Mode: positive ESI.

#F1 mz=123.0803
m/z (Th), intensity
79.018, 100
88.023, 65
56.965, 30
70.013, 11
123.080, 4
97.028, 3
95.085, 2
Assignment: Ion C8H11O+, likely [M+H]+ of C8H10O; structure open. Much of the strong signal is not assigned to this ion. It comes off at 168 s.

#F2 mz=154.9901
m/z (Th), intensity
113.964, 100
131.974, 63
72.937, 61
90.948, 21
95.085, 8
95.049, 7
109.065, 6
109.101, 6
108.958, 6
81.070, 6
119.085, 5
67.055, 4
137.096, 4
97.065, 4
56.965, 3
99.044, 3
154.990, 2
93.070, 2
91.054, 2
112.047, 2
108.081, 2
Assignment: Likely inorganic or metal-containing ion. (p = 0.80). It comes off at 169 s.

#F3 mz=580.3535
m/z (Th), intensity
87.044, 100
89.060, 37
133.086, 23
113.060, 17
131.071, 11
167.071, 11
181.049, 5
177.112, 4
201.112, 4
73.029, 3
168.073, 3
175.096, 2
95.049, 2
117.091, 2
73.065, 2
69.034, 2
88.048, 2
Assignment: Ion formula probably C24H54NO14+. (p = 0.66). It comes off at 170 s.
Peaks:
- 201.112 = C10H17O4+
- 181.049 = C9H9O4+
- 177.112 = C8H17O4+
- 167.071 = C9H11O3+
- 133.086 = C6H13O3+
- 131.071 = C6H11O3+
- 113.060 = C6H9O2+
- 89.060 = C4H9O2+
- 87.044 = C4H7O2+
Possible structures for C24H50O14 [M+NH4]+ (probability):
- 20% OCCOCCOCCOCCOCCOCCOCCOCCOCCOCCOCCOCCOO
- 4% OCCOCCOCCOCCOCCOCCOOCCOCCOCCOCCOCCOCCO
- 76% other

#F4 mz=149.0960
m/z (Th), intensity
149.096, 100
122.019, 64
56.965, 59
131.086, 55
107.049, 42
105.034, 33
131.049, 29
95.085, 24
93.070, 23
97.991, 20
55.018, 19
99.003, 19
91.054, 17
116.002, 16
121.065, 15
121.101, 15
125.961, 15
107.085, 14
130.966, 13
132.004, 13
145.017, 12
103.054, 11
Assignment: The ion is C10H13O+. (p = 1.00). It comes off at 171 s.
Peaks:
- 149.096 = precursor
- 131.086 = C10H11+ loss of H2O
- 121.101 = C9H13+ loss of CO
- 121.065 = C8H9O+ loss of C2H4
- 107.085 = C8H11+ loss of C2H2O
- 107.049 = C7H7O+ loss of C3H6
- 105.034 = C7H5O+ loss of C3H8
- 103.054 = C8H7+ loss of C2H6O
- 95.085 = C7H11+ loss of C3H2O
- 93.070 = C7H9+ loss of C3H4O
- 91.054 = C7H7+ loss of C3H6O
- 55.018 = C3H3O+ loss of C7H10

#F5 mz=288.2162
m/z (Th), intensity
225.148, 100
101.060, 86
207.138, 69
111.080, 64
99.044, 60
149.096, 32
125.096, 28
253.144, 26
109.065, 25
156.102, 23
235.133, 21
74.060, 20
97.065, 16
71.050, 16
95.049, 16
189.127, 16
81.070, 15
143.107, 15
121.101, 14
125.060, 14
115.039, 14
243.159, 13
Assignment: Ion formula probably C15H30NO4+. (p = 0.81). It comes off at 171 s.
Peaks:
- 243.159 = C13H23O4+ loss of C2H7N
- 225.148 = C13H21O3+ loss of C2H9NO
- 207.138 = C13H19O2+ loss of C2H11NO2
- 189.127 = C13H17O+ loss of C2H13NO3
- 156.102 = C8H14NO2+
- 149.096 = C10H13O+
- 143.107 = C8H15O2+
- 125.096 = C8H13O+
- 125.060 = C7H9O2+
- 121.101 = C9H13+
- 115.039 = C5H7O3+
- 111.080 = C7H11O+
- 109.065 = C7H9O+
- 101.060 = C5H9O2+
- 99.044 = C5H7O2+
- 97.065 = C6H9O+
- 95.049 = C6H7O+
- 81.070 = C6H9+
- 71.050 = C4H7O+

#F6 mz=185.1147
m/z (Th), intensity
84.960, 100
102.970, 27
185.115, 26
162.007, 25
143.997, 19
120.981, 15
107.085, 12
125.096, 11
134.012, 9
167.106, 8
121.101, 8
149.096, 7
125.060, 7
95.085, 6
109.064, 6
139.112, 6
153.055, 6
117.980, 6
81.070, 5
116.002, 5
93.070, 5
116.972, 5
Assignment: Likely inorganic or metal-containing ion. This scan alone may not settle the call. (p = 0.78). It comes off at 173 s.

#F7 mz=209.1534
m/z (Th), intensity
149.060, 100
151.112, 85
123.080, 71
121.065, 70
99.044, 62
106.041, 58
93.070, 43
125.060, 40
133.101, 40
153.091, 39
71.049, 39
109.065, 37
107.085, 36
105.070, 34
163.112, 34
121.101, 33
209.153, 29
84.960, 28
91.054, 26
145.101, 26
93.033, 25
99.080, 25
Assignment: The ion is C13H21O2+. (p = 1.00). It comes off at 174 s.
Peaks:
- 209.153 = precursor
- 163.112 = C11H15O+ loss of C2H6O
- 153.091 = C9H13O2+ loss of C4H8
- 151.112 = C10H15O+ loss of C3H6O
- 145.101 = C11H13+ loss of C2H8O2
- 133.101 = C10H13+ loss of C3H8O2
- 125.060 = C7H9O2+ loss of C6H12
- 123.080 = C8H11O+ loss of C5H10O
- 121.101 = C9H13+ loss of C4H8O2
- 121.065 = C8H9O+ loss of C5H12O
- 109.065 = C7H9O+
- 107.085 = C8H11+
- 106.041 = C7H6O+•
- 105.070 = C8H9+
- 99.080 = C6H11O+
- 99.044 = C5H7O2+
- 93.070 = C7H9+
- 93.033 = C6H5O+
- 91.054 = C7H7+
- 71.049 = C4H7O+

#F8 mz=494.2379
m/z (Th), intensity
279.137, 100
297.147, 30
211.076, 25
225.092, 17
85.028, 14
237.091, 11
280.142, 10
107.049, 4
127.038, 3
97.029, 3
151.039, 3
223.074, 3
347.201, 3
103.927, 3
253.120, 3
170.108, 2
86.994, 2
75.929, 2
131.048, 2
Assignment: Ion C25H36NO9+, likely [M+NH4]+ of C25H32O9; structure open. Much of the strong signal is not assigned to this ion. It comes off at 174 s.

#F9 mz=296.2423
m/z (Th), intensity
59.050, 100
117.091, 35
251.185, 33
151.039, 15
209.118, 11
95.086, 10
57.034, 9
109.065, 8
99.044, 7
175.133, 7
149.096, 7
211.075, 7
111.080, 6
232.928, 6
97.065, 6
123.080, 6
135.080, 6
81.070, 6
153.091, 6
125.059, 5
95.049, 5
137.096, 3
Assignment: Ion formula probably C14H34NO5+. This scan alone may not settle the call. (p = 0.74). It comes off at 175 s.
Peaks:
- 251.185 = C12H27O5+ loss of C2H7N
- 153.091 = C9H13O2+
- 149.096 = C10H13O+
- 135.080 = C9H11O+
- 125.059 = C7H9O2+
- 123.080 = C8H11O+
- 117.091 = C6H13O2+
- 111.080 = C7H11O+
- 109.065 = C7H9O+
- 99.044 = C5H7O2+
- 97.065 = C6H9O+
- 95.086 = C7H11+
- 95.049 = C6H7O+
- 81.070 = C6H9+
- 59.050 = C3H7O+
- 57.034 = C3H5O+
Possible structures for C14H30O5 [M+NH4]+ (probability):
- 25% CCOCC(C)OCC(C)OCC(C)OCC(C)O
- 15% 2-[2-[2-(2-ethoxypropoxy)propoxy]propoxy]propan-1-ol, CCOC(C)COC(C)COC(C)COC(C)CO
- 60% other

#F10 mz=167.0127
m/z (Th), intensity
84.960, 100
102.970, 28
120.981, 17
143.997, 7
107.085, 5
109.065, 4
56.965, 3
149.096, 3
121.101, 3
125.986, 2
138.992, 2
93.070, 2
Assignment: Likely inorganic or metal-containing ion. (p = 0.80). It comes off at 175 s.

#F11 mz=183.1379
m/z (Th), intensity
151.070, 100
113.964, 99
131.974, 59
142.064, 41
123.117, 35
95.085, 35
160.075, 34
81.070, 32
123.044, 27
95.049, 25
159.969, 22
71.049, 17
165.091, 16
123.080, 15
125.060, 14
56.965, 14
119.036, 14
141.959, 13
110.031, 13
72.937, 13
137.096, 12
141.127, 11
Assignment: Ion C11H19O2+, likely [M+H]+ of C11H18O2; structure open. Much of the strong signal is not assigned to this ion. It comes off at 175 s.

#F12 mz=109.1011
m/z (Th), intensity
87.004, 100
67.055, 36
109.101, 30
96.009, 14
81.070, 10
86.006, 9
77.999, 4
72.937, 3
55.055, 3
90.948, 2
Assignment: The ion is C8H13+. This scan alone may not settle the call. Much of the strong signal is not assigned to this ion. It comes off at 176 s.

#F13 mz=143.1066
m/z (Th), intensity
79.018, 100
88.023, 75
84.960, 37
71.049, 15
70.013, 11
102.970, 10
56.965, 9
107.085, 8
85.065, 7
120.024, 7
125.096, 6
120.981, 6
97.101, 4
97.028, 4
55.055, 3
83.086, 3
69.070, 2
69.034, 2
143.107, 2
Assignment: Ion C8H15O2+, likely [M+H]+ of C8H14O2; structure open. Much of the strong signal is not assigned to this ion. It comes off at 177 s.

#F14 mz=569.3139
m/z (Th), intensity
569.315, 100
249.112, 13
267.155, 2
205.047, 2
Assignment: [M+Na]+ of C24H50O13, probably dodecaethylene glycol, OCCOCCOCCOCCOCCOCCOCCOCCOCCOCCOCCOCCO. Another ion of the same compound would help confirm this. (p = 0.78). It comes off at 178 s.
Peaks:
- 569.315 = precursor
- 249.112 = C14H17O4+

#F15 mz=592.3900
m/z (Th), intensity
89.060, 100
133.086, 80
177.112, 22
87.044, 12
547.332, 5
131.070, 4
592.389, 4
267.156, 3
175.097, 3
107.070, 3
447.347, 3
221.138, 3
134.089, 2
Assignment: Ion C26H58NO13+, likely [M+NH4]+ of C26H54O13; structure open. Class: Organooxygen compounds. (p = 0.77). It comes off at 178 s.
Peaks:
- 592.389 = precursor
- 547.332 = C24H51O13+ loss of C2H7N
- 177.112 = C8H17O4+
- 133.086 = C6H13O3+
- 89.060 = C4H9O2+
- 87.044 = C4H7O2+
Possible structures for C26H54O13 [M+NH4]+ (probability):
- 43% CCOCCOCCOCCOCCOCCOCCOCCOCCOCCOCCOCCOCCO
- 5% OCCOCCOCCOCCOCCOCCCCOCCOCCOCCOCCOCCOCCO
- 52% other

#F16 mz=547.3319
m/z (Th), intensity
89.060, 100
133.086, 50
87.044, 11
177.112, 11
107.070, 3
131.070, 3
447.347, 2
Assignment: Likely dodecaethylene glycol, OCCOCCOCCOCCOCCOCCOCCOCCOCCOCCOCCOCCO or a close isomer (C24H50O13, [M+H]+). Class: Organooxygen compounds. (p = 0.82). It comes off at 178 s.
Peaks:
- 177.112 = C8H17O4+
- 133.086 = C6H13O3+
- 89.060 = C4H9O2+
- 87.044 = C4H7O2+
Possible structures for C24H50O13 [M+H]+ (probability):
- 42% dodecaethylene glycol, OCCOCCOCCOCCOCCOCCOCCOCCOCCOCCOCCOCCO
- 58% other

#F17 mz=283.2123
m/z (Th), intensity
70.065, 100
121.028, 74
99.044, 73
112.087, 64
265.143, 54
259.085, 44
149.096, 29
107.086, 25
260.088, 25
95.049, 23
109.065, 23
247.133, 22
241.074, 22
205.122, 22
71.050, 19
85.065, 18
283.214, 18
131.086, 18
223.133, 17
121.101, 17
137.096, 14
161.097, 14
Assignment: By mass alone: 112.087 C5H10N3+, 71.050 C4H7O+, 70.065 C4H8N+. Commonly read as 70.065 (proline immonium), though other structures fit. It comes off at 178 s.

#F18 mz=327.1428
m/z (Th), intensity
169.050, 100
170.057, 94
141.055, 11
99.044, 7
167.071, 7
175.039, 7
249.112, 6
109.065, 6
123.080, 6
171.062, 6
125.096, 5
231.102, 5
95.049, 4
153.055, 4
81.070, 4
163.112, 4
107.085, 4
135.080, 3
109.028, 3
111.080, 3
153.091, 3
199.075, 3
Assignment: Ion C16H23O7+, likely [M+H]+ of C16H22O7; structure open. (p = 0.84). It comes off at 179 s.
Peaks:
- 249.112 = C14H17O4+ loss of C2H6O3
- 231.102 = C14H15O3+ loss of C2H8O4
- 175.039 = C10H7O3+
- 170.057 = C8H10O4+•
- 169.050 = C8H9O4+
- 167.071 = C9H11O3+
- 153.055 = C8H9O3+
- 141.055 = C7H9O3+
- 125.096 = C8H13O+
- 123.080 = C8H11O+
- 109.065 = C7H9O+
- 99.044 = C5H7O2+
- 95.049 = C6H7O+
- 81.070 = C6H9+

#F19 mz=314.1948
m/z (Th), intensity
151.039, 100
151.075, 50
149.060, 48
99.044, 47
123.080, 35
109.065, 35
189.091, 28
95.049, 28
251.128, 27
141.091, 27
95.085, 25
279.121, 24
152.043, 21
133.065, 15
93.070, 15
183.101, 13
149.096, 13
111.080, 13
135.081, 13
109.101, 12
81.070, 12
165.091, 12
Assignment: Ion formula probably C16H28NO5+. Another ion of the same compound would help confirm this. (p = 0.71). It comes off at 179 s.
Peaks:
- 251.128 = C14H19O4+ loss of C2H9NO
- 183.101 = C10H15O3+
- 165.091 = C10H13O2+
- 151.075 = C9H11O2+
- 151.039 = C8H7O3+
- 149.096 = C10H13O+
- 149.060 = C9H9O2+
- 141.091 = C8H13O2+
- 135.081 = C9H11O+
- 133.065 = C9H9O+
- 123.080 = C8H11O+
- 111.080 = C7H11O+
- 109.101 = C8H13+
- 109.065 = C7H9O+
- 99.044 = C5H7O2+
- 95.085 = C7H11+
- 95.049 = C6H7O+
- 93.070 = C7H9+
- 81.070 = C6H9+

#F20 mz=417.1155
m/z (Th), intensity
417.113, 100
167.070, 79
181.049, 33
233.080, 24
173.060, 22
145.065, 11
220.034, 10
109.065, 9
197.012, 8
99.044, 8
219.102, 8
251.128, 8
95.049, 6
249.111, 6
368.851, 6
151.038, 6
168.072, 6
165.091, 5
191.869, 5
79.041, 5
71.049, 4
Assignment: Ion C19H22NaO9+, likely [M+Na]+ of C19H22O9; structure open. (p = 0.79). It comes off at 180 s.
Peaks:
- 417.113 = precursor
- 251.128 = C14H19O4+
- 249.111 = C14H17O4+
- 233.080 = C13H13O4+
- 220.034 = C9H9NaO5+•
- 219.102 = C13H15O3+
- 181.049 = C9H9O4+
- 173.060 = C11H9O2+
- 167.070 = C9H11O3+
- 165.091 = C10H13O2+
- 151.038 = C8H7O3+
- 145.065 = C10H9O+
- 109.065 = C7H9O+
- 99.044 = C5H7O2+
- 95.049 = C6H7O+
- 71.049 = C4H7O+
Possible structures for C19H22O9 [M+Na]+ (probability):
- 34% COc1cc(C(O)C(CO)Oc2c(OC)cc(C(=O)O)cc2OC)ccc1O
- 66% other

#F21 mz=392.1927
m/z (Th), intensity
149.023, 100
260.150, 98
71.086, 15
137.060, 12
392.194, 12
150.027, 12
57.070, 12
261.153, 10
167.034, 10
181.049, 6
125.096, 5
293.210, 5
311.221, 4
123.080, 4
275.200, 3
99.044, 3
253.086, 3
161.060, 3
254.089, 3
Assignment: Ion C18H26N5O5+, likely [M+H]+ of C18H25N5O5; structure open. This scan alone may not settle the call. (p = 0.87). It comes off at 182 s.
Peaks:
- 392.194 = precursor
- 260.150 = C13H18N5O+
- 181.049 = C9H9O4+
- 167.034 = C8H7O4+
- 149.023 = C8H5O3+
- 137.060 = C8H9O2+
- 125.096 = C8H13O+
- 71.086 = C5H11+
- 57.070 = C4H9+
Possible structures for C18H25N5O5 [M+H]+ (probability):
- 16% CCCCCC(O)c1cnc2c3ncn(C4OC(CO)C(O)C4O)c3ncn12 (in silico)
- 9% CCCCCC(O)C#Cc1nc(N)c2ncn(C3OC(CO)C(O)C3O)c2n1
- 75% other

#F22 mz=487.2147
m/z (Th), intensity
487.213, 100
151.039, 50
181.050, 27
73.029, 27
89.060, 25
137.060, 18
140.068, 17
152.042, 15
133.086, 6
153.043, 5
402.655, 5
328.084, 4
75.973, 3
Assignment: Ion C21H36NaO11+, likely [M+Na]+ of C21H36O11; structure open. This scan alone may not settle the call. (p = 0.82). It comes off at 182 s.
Peaks:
- 487.213 = precursor
- 181.050 = C9H9O4+
- 151.039 = C8H7O3+
- 137.060 = C8H9O2+
- 133.086 = C6H13O3+
- 89.060 = C4H9O2+
- 73.029 = C3H5O2+

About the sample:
Acquired on: Q Exactive
Run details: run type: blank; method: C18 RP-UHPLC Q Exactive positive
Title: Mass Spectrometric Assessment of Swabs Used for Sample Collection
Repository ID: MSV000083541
